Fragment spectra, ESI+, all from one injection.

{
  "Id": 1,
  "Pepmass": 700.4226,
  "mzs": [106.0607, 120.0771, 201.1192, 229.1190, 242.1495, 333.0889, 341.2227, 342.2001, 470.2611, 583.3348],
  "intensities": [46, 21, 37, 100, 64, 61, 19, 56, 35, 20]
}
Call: Composition C32H58N7O10+; not identified further. Class: Carboxylic acids and derivatives. A better scan would help confirm this. Confidence 0.92. RT = 4.3 min.
Fragment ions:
  341.2227 C21H29N2O2+
  242.1495 C11H20N3O3+
  229.1190 C11H13N6+
  120.0771 C3H10N3O2+

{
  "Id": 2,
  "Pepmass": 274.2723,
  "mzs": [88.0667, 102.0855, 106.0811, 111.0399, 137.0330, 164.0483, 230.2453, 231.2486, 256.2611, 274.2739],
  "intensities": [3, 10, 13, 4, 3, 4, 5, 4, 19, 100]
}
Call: Composition C16H36NO2+; not identified further. A better scan would help confirm this. RT = 5.6 min

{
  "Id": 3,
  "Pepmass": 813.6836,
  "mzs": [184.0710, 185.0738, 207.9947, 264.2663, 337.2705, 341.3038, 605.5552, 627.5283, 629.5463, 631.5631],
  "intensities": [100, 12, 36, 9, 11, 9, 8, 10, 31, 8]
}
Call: Composition C47H94N2O6P+; not identified further. A better scan would help confirm this. RT = 6.5 min

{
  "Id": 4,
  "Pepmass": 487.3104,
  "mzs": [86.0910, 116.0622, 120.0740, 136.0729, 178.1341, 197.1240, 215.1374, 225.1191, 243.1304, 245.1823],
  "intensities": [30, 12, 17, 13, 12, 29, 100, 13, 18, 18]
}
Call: Ion formula probably C23H43N4O7+. A better scan would help confirm this. RT = 3.9 min

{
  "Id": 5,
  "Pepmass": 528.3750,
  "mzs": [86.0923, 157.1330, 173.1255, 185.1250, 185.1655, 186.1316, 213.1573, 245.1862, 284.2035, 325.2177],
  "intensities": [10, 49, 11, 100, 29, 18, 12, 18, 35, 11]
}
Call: C26H50N5O6+; most likely C26H49N5O6 as [M+H]+. No structure assigned. RT = 4.2 min

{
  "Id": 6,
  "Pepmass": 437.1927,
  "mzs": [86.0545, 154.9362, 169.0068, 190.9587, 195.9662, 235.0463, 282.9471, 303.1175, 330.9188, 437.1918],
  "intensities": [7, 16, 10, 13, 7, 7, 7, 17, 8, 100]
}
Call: Ion formula probably C24H30NaO6+. A better scan would help confirm this. RT = 5.9 min

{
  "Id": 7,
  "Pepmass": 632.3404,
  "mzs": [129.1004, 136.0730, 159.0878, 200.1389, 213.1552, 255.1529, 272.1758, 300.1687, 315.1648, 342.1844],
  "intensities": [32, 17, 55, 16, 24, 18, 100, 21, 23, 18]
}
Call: Ion formula probably C30H46N7O8+. A better scan would help confirm this. Confidence 0.69. RT = 3.8 min.
Fragment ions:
  342.1844 C24H24NO+
  315.1648 C13H23N4O5+
  272.1758 C16H22N3O+
  200.1389 C9H18N3O2+
  159.0878 C5H11N4O2+

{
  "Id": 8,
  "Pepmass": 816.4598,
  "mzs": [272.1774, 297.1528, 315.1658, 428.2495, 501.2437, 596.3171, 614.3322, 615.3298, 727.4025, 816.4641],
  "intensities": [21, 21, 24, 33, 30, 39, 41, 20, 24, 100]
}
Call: Ion formula probably C39H62N9O10+. Confidence 0.52. RT = 4.1 min.
Fragment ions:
  816.4641 C39H62N9O10+ (precursor)
  727.4025 C37H55N6O9+ (C2H7N3O lost)
  297.1528 C12H25O8+

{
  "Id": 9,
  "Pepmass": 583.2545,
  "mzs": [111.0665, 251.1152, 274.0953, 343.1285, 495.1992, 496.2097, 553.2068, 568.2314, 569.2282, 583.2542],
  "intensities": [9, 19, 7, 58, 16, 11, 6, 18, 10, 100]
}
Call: Ion formula probably C33H35N4O6+. Confidence 0.59. RT = 5.6 min.
Fragment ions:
  583.2542 C33H35N4O6+ (precursor)
  568.2314 C32H32N4O6+•
  553.2068 C31H29N4O6+ (C2H6 lost)
  496.2097 C31H30NO5+ (C2H5N3O lost)
  495.1992 C29H27N4O4+ (C4H8O2 lost)
  343.1285 C18H19N2O5+
  251.1152 C13H17NO4+•
  111.0665 C4H7N4+

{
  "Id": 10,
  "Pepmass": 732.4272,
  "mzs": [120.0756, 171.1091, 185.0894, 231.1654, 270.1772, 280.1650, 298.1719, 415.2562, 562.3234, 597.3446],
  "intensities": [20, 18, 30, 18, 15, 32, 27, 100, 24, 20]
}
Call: C36H58N7O9+; most likely C36H57N7O9 as [M+H]+. No structure assigned. Confidence 0.87. RT = 4.1 min.
Fragment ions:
  597.3446 C27H47N7O8+•
  298.1719 C9H24N5O6+
  280.1650 C14H22N3O3+
  270.1772 C8H24N5O5+
  185.0894 C6H11N5O2+•
  120.0756 C3H10N3O2+

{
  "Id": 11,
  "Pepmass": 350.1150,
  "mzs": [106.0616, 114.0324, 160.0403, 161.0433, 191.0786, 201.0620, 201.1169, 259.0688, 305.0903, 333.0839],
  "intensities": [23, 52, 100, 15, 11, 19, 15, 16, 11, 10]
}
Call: Composition C16H20N3O4S+; not identified further. A better scan would help confirm this. RT = 4.3 min

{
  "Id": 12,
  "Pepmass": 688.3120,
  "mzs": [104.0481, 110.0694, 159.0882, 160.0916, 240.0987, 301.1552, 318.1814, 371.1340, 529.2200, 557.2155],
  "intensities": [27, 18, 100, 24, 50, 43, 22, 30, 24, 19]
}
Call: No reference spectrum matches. Formula: undetermined. RT = 4.3 min

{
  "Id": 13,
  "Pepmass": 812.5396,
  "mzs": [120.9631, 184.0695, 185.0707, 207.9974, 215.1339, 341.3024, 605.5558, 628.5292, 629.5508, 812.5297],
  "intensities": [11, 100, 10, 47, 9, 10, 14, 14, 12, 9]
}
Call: Ion formula probably C44H79NO10P+. A better scan would help confirm this. RT = 6.2 min

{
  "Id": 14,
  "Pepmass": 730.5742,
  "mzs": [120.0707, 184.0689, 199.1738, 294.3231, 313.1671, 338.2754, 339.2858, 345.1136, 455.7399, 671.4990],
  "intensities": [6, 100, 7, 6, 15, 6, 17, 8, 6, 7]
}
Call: Ion formula probably C41H81NO7P+. A better scan would help confirm this. RT = 6.4 min

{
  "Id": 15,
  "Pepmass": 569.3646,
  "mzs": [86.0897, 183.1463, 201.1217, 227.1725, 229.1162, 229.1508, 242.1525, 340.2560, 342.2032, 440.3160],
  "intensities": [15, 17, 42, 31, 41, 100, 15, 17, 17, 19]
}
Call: Ion formula probably C27H49N6O7+. A better scan would help confirm this. RT = 4.5 min

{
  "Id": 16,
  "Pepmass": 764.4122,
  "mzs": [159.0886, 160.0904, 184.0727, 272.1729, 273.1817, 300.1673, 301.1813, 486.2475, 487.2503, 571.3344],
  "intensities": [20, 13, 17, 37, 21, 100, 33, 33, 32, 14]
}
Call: C43H54N7O6+; most likely C43H53N7O6 as [M+H]+. No structure assigned. Confidence 0.80. RT = 5.2 min.
Fragment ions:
  571.3344 C30H45N5O6+•
  486.2475 C28H32N5O3+
  301.1813 C8H25N6O6+
  273.1817 C14H21N6+
Possible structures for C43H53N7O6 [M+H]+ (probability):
  CC(C)CC(NC(=O)C(CC(C)C)NC(=O)C(Cc1c[nH]c2ccccc12)NC(=O)C(Cc1ccccc1)NC(=O)C(N)Cc1c[nH]c2ccccc12)C(=O)O, p=0.10
  CCC(C)C(NC(=O)C(N)Cc1c[nH]c2ccccc12)C(=O)NC(Cc1c[nH]c2ccccc12)C(=O)NC(CC(C)C)C(=O)NC(Cc1ccccc1)C(=O)O (in silico), p=0.08
  CCC(C)C(NC(=O)C(N)Cc1c[nH]c2ccccc12)C(=O)NC(Cc1ccccc1)C(=O)NC(CC(C)C)C(=O)NC(Cc1c[nH]c2ccccc12)C(=O)O (in silico), p=0.03
  other, p=0.79

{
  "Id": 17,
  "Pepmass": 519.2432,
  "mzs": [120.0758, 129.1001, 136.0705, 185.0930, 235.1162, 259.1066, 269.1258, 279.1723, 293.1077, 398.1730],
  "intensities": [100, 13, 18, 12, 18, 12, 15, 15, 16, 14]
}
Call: Ion formula probably C25H35N4O8+. A better scan would help confirm this. Confidence 0.81. RT = 4.0 min.
Fragment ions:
  293.1077 C9H17N4O7+
  279.1723 C18H21N3+•
  269.1258 C13H19NO5+•
  259.1066 C14H15N2O3+
  235.1162 C10H19O6+
  136.0705 C3H10N3O3+
  120.0758 C3H10N3O2+
Possible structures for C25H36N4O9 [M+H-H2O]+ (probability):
  CCC(C)C(NC(=O)C(CCC(=O)O)NC(=O)C(CCC(=O)O)NC(=O)C(N)Cc1ccccc1)C(=O)O, p=0.11
  other, p=0.89

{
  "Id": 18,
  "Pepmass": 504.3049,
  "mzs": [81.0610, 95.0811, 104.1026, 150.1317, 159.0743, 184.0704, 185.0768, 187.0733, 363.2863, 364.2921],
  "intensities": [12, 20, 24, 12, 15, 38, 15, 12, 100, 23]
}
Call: Composition C25H47NO7P+; not identified further. A better scan would help confirm this. RT = 6.6 min

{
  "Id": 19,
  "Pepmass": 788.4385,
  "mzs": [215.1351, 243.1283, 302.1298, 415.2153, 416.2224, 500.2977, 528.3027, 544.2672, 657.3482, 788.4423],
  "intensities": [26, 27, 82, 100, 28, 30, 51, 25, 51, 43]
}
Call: Ion formula probably C35H62N7O13+. Confidence 0.57. RT = 4.0 min.
Fragment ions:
  788.4423 C35H62N7O13+ (precursor)
  302.1298 C7H20N5O8+

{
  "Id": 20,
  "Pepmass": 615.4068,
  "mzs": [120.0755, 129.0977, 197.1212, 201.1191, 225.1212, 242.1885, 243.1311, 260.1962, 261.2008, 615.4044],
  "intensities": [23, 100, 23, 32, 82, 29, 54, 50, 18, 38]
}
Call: C29H55N6O8+; most likely C29H54N6O8 as [M+H]+. No structure assigned. A better scan would help confirm this. Confidence 0.89. RT = 4.1 min.
Fragment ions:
  615.4044 C29H55N6O8+ (precursor)
  260.1962 C12H26N3O3+
  243.1311 C9H17N5O3+•
  225.1212 C9H15N5O2+•
  120.0755 C3H10N3O2+

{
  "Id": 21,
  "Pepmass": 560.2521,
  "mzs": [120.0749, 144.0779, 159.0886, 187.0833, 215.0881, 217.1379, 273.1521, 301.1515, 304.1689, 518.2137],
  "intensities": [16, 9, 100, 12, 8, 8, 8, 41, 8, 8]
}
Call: C27H38N5O6S+; most likely C27H37N5O6S as [M+H]+. No structure assigned. A better scan would help confirm this. Confidence 0.73. RT = 4.5 min.
Fragment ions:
  273.1521 C14H25O3S+
  215.0881 C14H15S+

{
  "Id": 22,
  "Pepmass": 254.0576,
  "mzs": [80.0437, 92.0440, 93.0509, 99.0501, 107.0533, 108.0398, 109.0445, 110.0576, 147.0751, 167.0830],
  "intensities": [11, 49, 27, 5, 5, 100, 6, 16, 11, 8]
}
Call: C10H12N3O3S+; most likely C10H11N3O3S as [M+H]+. No structure assigned. RT = 3.7 min

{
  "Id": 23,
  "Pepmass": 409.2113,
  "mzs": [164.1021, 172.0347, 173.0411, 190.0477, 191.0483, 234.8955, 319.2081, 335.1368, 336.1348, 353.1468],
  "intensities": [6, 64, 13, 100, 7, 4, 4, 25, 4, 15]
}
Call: Ion formula probably C24H29N2O4+. A better scan would help confirm this. Some main peaks are unassigned, so the spectrum may be mixed. RT = 5.6 min

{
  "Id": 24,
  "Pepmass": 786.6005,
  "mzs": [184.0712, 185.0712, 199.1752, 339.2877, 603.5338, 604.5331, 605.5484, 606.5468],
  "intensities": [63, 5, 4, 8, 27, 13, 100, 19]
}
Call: Ion formula probably C44H85NO8P+. A better scan would help confirm this. Confidence 0.72. RT = 6.2 min.
Fragment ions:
  605.5484 C39H73O4+
  603.5338 C39H71O4+
  339.2877 C21H39O3+

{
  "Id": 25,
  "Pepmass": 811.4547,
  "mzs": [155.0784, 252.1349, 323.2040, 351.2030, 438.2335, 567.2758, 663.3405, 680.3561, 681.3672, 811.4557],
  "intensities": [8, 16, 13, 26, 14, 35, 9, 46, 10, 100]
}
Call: Ion formula probably C37H63N8O12+. Another ion of the same compound would help confirm this. Confidence 0.83. RT = 3.8 min.
Fragment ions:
  811.4557 C37H63N8O12+ (precursor)
  663.3405 C27H49N7O12+•
  567.2758 C25H39N6O9+
  252.1349 C14H20O4+•

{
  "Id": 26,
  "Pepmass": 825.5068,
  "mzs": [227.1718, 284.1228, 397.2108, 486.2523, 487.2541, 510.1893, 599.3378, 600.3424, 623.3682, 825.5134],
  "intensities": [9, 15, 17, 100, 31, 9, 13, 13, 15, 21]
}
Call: Ion formula probably C39H69N8O11+. A better scan would help confirm this. Confidence 0.75. RT = 4.1 min.
Fragment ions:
  825.5134 C39H69N8O11+ (precursor)
  599.3378 C27H47N6O9+
  284.1228 C12H18N3O5+
  227.1718 C8H19N8+

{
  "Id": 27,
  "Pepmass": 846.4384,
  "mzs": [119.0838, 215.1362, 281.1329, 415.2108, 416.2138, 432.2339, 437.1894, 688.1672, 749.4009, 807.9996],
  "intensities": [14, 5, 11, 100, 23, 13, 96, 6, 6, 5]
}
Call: Ion formula probably C48H64NO12+. Another ion of the same compound would help confirm this. Confidence 0.65. RT = 6.0 min.
Fragment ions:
  749.4009 C47H57O8+ (CH7NO4 lost)
  437.1894 C33H25O+
  432.2339 C21H36O9+•
  415.2108 C24H31O6+
  281.1329 C22H17+

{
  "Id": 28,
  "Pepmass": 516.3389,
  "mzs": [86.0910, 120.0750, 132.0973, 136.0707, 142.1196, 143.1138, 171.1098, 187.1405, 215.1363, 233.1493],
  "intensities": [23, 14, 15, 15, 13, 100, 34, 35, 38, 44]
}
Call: Composition C24H46N5O7+; not identified further. A better scan would help confirm this. RT = 4.0 min

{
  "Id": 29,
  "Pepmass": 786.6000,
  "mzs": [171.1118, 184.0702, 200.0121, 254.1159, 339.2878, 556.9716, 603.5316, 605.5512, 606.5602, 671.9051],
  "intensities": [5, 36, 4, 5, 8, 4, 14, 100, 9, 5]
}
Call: Ion formula probably C44H85NO8P+. Class: Glycerophospholipids. Confidence 0.75. RT = 5.8 min.
Fragment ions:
  606.5602 C42H72NO+
  603.5316 C39H71O4+
  339.2878 C21H39O3+
  254.1159 C16H16NO2+

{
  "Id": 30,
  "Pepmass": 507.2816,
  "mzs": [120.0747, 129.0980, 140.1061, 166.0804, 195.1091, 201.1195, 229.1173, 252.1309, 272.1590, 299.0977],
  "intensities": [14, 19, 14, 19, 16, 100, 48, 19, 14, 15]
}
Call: Ion formula probably C25H39N4O7+. A better scan would help confirm this. RT = 4.2 min

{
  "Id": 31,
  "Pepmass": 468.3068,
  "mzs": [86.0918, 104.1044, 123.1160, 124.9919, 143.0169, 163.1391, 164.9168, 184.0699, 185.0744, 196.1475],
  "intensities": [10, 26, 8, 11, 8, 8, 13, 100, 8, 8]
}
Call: Composition C22H47NO7P+; not identified further. RT = 6.1 min

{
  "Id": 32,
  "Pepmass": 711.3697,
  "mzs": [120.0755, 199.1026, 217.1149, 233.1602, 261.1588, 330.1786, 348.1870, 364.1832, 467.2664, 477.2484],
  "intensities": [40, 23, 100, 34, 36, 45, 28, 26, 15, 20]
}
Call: C36H51N6O9+; most likely C36H50N6O9 as [M+H]+. No structure assigned. Class: Polypeptides. A better scan would help confirm this. Confidence 0.87. RT = 4.0 min.
Fragment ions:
  348.1870 C13H26N5O6+
  261.1588 C15H21N2O2+
  233.1602 C9H21N4O3+
  199.1026 C4H15N4O5+
  120.0755 C3H10N3O2+

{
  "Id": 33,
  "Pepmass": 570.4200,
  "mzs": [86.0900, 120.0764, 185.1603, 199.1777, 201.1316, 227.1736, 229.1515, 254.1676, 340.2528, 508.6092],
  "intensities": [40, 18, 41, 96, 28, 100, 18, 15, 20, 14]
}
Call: Ion formula probably C29H56N5O6+. A better scan would help confirm this. Confidence 0.78. RT = 4.4 min.
Fragment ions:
  120.0764 C3H10N3O2+
Possible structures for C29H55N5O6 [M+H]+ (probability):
  CC(C)CC(N)C(=O)NC(C(=O)NC(CC(C)C)C(=O)NC(CC(C)C)C(=O)NC(CC(C)C)C(=O)O)C(C)C, p=0.09
  CCC(C)C(N)C(=O)NC(C(=O)NC(C(=O)NC(C(=O)NC(C(=O)O)C(C)C)C(C)CC)C(C)CC)C(C)CC, p=0.05
  CCC(C)C(N)C(=O)NC(C(=O)NC(C(=O)NC(C(=O)NC(C(=O)O)C(C)CC)C(C)CC)C(C)CC)C(C)C, p=0.04
  CCC(C)C(NC(=O)C(N)CC(C)C)C(=O)NC(C(=O)NC(C(=O)NC(C(=O)O)C(C)C)C(C)CC)C(C)CC (in silico), p=0.03
  other, p=0.79

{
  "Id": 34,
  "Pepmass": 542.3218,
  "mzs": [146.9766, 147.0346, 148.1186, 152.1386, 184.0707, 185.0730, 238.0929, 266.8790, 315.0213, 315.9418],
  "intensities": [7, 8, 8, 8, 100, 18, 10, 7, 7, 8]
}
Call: Composition C28H49NO7P+; not identified further. A better scan would help confirm this. RT = 6.4 min

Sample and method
Organism or sample type: Homo sapiens
MS platform: maXis
Preparation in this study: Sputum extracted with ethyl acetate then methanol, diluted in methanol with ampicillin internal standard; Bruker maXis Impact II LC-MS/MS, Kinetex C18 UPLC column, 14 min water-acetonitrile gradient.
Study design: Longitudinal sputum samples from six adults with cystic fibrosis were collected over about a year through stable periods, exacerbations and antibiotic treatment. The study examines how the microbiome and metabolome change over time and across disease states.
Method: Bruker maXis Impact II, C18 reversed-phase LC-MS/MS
Extract: ethyl acetate and methanol
Material: sputum
Clinical group: cystic fibrosis
Data set: Longitudinal CF Sputum Samples
